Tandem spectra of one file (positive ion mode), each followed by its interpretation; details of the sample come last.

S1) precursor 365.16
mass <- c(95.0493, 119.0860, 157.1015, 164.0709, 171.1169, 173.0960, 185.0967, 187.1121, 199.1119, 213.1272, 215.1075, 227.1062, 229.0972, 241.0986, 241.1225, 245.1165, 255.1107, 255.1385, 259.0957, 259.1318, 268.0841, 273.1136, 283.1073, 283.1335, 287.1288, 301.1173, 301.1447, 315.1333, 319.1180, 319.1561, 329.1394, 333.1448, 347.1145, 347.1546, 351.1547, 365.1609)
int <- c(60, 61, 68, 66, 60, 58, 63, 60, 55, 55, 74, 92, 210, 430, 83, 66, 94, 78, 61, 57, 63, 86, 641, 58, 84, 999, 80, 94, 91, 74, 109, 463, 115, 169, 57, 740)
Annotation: Fragments with one fitting formula: 171.1169 C13H15+, 157.1015 C12H13+, 119.0860 C9H11+, 95.0493 C6H7O+. No formula scored well. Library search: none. Retention time: 4.3 min.

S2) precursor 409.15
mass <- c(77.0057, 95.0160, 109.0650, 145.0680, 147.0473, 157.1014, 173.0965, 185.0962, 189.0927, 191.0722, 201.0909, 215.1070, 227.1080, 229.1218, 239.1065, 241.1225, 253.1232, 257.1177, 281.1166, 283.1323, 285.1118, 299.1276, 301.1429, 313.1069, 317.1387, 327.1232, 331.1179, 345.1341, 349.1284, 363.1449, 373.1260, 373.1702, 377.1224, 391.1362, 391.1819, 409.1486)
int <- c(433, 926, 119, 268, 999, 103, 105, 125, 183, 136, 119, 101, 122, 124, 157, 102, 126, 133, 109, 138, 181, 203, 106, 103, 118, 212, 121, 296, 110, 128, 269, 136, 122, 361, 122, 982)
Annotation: Fragments with one fitting formula: 157.1014 C12H13+, 109.0650 C7H9O+. No formula scored well. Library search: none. Retention time: 4.4 min.

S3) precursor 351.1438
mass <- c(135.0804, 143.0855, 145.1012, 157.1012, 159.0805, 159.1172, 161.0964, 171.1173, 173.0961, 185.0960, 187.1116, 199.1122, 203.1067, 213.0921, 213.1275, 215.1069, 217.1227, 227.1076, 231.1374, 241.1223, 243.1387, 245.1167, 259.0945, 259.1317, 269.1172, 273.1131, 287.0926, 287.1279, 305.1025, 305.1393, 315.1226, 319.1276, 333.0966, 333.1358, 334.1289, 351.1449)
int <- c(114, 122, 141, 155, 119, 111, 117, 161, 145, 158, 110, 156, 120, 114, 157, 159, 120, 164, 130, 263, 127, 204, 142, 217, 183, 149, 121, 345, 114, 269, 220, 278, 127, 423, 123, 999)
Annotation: Fragments with one fitting formula: 171.1173 C13H15+, 159.1172 C12H15+, 157.1012 C12H13+, 145.1012 C11H13+, 143.0855 C11H11+, 135.0804 C9H11O+. No formula scored well. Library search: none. Retention time: 4.4 min.

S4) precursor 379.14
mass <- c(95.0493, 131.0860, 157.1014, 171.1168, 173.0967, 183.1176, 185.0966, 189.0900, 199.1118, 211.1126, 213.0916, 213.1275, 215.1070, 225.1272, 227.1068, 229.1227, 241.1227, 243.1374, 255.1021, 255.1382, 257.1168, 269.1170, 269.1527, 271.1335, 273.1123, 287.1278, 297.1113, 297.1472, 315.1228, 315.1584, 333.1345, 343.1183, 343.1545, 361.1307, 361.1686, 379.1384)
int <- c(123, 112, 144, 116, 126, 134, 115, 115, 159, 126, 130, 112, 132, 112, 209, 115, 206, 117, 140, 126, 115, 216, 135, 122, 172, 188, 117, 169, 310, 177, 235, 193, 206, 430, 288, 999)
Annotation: Fragments with one fitting formula: 171.1168 C13H15+, 157.1014 C12H13+, 131.0860 C10H11+, 95.0493 C6H7O+. No formula scored well. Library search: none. Retention time: 4.4 min.

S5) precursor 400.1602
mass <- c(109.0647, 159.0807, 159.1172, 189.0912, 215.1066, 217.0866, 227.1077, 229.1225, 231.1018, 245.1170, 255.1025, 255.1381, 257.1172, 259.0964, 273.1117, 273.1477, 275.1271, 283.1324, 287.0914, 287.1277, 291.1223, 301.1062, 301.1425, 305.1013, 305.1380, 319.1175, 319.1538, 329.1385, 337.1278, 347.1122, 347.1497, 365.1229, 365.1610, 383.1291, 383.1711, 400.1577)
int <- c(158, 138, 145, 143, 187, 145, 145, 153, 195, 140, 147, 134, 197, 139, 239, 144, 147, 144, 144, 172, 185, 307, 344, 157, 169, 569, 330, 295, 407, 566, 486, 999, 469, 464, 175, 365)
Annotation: Fragments with one fitting formula: 159.1172 C12H15+, 109.0647 C7H9O+. No formula scored well. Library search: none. Retention time: 4.4 min.

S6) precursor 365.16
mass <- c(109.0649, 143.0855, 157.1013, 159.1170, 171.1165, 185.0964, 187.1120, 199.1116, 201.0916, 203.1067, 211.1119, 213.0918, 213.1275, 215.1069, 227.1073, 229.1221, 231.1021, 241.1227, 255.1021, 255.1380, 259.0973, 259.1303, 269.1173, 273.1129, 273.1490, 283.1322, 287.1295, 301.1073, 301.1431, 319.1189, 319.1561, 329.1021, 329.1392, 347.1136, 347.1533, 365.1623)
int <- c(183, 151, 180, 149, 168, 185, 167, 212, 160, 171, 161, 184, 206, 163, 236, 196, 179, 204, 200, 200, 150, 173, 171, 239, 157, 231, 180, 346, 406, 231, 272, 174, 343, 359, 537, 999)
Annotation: Fragments with one fitting formula: 171.1165 C13H15+, 159.1170 C12H15+, 157.1013 C12H13+, 143.0855 C11H11+, 109.0649 C7H9O+. No formula scored well. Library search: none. Retention time: 4.4 min.

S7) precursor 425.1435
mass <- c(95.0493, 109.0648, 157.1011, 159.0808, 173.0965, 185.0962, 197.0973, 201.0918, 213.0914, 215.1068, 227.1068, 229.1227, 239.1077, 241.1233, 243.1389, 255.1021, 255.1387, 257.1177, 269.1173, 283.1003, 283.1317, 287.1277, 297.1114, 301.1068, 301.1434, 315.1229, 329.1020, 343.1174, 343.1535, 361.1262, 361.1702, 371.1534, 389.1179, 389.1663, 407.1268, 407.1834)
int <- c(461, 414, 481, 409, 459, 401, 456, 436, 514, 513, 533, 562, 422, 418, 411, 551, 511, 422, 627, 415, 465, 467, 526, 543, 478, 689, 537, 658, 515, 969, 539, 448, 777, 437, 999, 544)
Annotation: Probably not a sample metabolite as such: calcium adduct ion, CaC14H29N2O10+. Retention time: 4.4 min.

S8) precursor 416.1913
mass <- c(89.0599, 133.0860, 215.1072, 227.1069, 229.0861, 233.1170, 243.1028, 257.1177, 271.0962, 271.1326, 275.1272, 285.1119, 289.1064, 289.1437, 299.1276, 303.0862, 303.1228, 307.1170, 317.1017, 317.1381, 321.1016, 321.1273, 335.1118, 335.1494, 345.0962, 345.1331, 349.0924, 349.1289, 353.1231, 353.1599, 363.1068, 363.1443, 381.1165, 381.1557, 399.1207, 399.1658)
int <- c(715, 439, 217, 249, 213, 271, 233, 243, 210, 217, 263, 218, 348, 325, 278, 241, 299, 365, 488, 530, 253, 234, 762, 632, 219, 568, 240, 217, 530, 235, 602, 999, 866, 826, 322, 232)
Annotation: Fragments with one fitting formula: 133.0860 C6H13O3+, 89.0599 C4H9O2+. Commonly read as 133.0860 (polyethylene glycol unit), 89.0599 (polyethylene glycol unit), though other structures fit. No formula scored well. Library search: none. Retention time: 4.4 min.

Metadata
Source given for the study: environmental samples
MS platform: Q Exactive
Preparation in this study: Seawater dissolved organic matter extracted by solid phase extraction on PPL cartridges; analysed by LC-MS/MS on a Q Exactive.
Study design: Non-targeted LC-MS/MS of dissolved organic matter extracted from coral reef seawater collected during a cruise across several reef sites. The design compares reef water samples from different sites, with system blanks as controls.
Material: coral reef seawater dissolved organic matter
Extract: PPL solid phase extraction
Setting: coral reef
Project: Coral Reef DOM - HRAMP
